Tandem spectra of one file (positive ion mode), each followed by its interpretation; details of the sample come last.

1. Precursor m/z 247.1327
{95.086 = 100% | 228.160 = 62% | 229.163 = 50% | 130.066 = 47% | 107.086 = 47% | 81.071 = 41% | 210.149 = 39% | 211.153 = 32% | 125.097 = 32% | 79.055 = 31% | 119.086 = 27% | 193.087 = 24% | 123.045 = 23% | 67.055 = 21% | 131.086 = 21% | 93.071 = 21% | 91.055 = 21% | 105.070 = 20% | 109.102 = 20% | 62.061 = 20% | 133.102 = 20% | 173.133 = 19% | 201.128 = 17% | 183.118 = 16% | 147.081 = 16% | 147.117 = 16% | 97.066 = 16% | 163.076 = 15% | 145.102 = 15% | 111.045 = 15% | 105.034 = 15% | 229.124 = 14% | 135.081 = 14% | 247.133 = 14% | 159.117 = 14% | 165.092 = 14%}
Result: Best ion formula, uncertain: C15H19O3+. Observed at 10.5 min.
Peak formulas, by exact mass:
- 247.133 precursor
- 229.124 C15H17O2+ loss of H2O
- 201.128 C14H17O+ loss of CH2O2
- 193.087 C11H13O3+ loss of C4H6
- 183.118 C14H15+ loss of CH2O2 + H2O
- 173.133 C13H17+ loss of C2H2O3
- 165.092 C10H13O2+ loss of C5H6O
- 163.076 C10H11O2+ loss of C5H8O
- 159.117 C12H15+ loss of C3H4O3
- 147.117 C11H15+
- 147.081 C10H11O+
- 145.102 C11H13+
- 135.081 C9H11O+
- 133.102 C10H13+
- 131.086 C10H11+
- 125.097 C8H13O+
- 123.045 C7H7O2+
- 119.086 C9H11+
- 111.045 C6H7O2+
- 109.102 C8H13+
- 107.086 C8H11+
- 105.070 C8H9+
- 105.034 C7H5O+
- 97.066 C6H9O+
- 95.086 C7H11+
- 93.071 C7H9+
- 91.055 C7H7+
- 81.071 C6H9+
- 79.055 C6H7+
- 67.055 C5H7+

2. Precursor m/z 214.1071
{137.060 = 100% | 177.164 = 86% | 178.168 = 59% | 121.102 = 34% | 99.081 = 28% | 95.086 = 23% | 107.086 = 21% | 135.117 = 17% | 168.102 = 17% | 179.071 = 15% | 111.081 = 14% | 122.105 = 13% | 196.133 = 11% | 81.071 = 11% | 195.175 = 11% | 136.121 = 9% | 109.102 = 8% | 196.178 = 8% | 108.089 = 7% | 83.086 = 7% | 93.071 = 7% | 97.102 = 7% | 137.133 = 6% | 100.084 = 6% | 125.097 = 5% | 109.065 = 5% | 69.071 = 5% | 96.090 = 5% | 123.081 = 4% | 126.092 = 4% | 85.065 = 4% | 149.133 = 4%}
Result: C10H16NO4+; most likely C10H12O4 as [M+NH4]+. No structure assigned. A better scan would help confirm this. Observed at 10.5 min.
Peak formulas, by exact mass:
- 179.071 C10H11O3+ loss of H2O + NH3
- 168.102 C9H14NO2+ loss of CH2O2
- 137.060 C8H9O2+ loss of C2H7NO2
- 125.097 C8H13O+ loss of C2H3NO3
- 123.081 C8H11O+ loss of C2H5NO3
- 121.102 C9H13+ loss of CH3NO4
- 111.081 C7H11O+
- 109.102 C8H13+
- 109.065 C7H9O+
- 107.086 C8H11+
- 99.081 C6H11O+
- 97.102 C7H13+
- 95.086 C7H11+
- 93.071 C7H9+
- 85.065 C5H9O+
- 83.086 C6H11+
- 81.071 C6H9+
- 69.071 C5H9+

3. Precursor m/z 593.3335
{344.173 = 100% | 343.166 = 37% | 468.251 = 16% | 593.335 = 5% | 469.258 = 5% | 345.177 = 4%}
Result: C33H45N4O6+; most likely C33H44N4O6 as [M+H]+. No structure assigned. Likely class: Tetrapyrroles and derivatives. Observed at 10.6 min.
Chance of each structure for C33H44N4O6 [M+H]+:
- CCC1=C(C)C(Cc2[nH]c(C=C3N=C(CC4NC(=O)C(C)C4CC)C(C)=C3CCC(=O)O)c(CCC(=O)O)c2C)NC1=O (in silico): 0.16
- none of these: 0.84
Peak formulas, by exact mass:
- 593.335 precursor
- 468.251 C26H34N3O5+
- 344.173 C19H24N2O4+•
- 343.166 C19H23N2O4+

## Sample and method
Sample origin: Mus musculus
MS platform: Q-Exactive
Study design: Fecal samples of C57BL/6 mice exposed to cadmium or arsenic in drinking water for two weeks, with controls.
Method: nanoLC Q-Exactive positive DDA
Time: 2 weeks exposure
Strain: C57BL/6
Material: feces
Medium: drinking water
Dataset: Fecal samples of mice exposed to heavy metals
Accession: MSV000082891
